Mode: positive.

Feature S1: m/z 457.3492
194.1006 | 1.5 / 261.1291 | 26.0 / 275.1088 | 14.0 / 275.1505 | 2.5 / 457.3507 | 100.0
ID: Likely CCCCCCCCCCCCCCOCCOCCOCCOCCOCCO or a close isomer (C24H50O6, [M+Na]+). (p = 0.70). RT = 7.7 min.
Ranked candidates for C24H50O6 [M+Na]+: 70% CCCCCCCCCCCCCCOCCOCCOCCOCCOCCO; 30% none of these

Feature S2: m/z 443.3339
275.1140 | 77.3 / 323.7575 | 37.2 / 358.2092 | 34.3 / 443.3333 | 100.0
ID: Ion formula probably C23H48NaO6+. This scan alone may not settle the call. Some main peaks are unassigned, so the spectrum may be mixed. RT = 7.5 min

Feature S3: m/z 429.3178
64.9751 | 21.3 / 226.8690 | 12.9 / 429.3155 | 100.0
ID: Ion formula probably C22H46NaO6+. This scan alone may not settle the call. RT = 7.5 min

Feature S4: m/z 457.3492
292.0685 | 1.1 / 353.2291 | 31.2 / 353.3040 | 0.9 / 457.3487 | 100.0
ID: Ion formula probably C24H50NaO6+. This scan alone may not settle the call. RT = 7.5 min

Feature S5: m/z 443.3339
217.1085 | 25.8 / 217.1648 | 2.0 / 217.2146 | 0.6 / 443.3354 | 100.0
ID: Ion formula probably C23H48NaO6+. This scan alone may not settle the call. RT = 8.0 min

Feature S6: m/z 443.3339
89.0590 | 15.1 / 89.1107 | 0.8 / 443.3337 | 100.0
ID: Ion formula probably C23H48NaO6+. This scan alone may not settle the call. (p = 0.73). RT = 7.5 min

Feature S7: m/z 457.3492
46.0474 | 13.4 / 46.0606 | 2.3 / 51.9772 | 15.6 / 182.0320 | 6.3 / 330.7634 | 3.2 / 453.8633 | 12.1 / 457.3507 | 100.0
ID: Ion formula C24H50NaO6+; adduct and structure open. This scan alone may not settle the call. RT = 7.6 min

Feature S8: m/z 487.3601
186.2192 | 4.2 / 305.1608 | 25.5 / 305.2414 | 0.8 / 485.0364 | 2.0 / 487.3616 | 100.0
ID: Ion formula probably C25H52NaO7+. This scan alone may not settle the call. RT = 7.9 min

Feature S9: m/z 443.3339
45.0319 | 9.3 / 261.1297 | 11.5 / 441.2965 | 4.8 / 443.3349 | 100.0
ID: Ion formula probably C23H48NaO6+. This scan alone may not settle the call. RT = 8.3 min

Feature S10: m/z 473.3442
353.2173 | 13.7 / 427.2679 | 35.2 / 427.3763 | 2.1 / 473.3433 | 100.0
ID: Ion formula probably C24H50NaO7+. This scan alone may not settle the call. RT = 8.1 min

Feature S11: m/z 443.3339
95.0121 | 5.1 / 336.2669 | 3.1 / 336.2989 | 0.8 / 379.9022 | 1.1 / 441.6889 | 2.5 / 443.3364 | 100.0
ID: Ion formula probably C23H48NaO6+. This scan alone may not settle the call. RT = 7.5 min

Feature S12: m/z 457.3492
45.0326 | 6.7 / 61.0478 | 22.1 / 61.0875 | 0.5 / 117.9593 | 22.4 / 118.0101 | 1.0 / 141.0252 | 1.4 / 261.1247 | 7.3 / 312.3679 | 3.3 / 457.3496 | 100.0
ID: Ion formula probably C24H50NaO6+. This scan alone may not settle the call. RT = 8.2 min

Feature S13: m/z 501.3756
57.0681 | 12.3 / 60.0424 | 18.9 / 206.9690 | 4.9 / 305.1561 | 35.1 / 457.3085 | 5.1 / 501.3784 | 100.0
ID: Ion formula probably C26H54NaO7+. This scan alone may not settle the call. RT = 7.7 min

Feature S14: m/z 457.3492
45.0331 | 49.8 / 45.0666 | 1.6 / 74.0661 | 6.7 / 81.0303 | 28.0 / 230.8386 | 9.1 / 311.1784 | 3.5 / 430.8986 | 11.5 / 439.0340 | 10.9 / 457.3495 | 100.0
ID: Ion formula probably C24H50NaO6+. This scan alone may not settle the call. (p = 0.77). RT = 7.4 min.
Ranked candidates for C24H50O6 [M+Na]+: 25% CCCCCCCCCCCCCCOCCOCCOCCOCCOCCO; 75% none of these

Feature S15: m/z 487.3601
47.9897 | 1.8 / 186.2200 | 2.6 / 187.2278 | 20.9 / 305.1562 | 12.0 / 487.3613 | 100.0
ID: Ion formula probably C25H52NaO7+. This scan alone may not settle the call. RT = 8.2 min

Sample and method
Source: Thapsia garganica
Preparation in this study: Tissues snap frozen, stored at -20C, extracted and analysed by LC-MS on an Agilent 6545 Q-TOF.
Project: Thapsia Chemical Defense
Tags: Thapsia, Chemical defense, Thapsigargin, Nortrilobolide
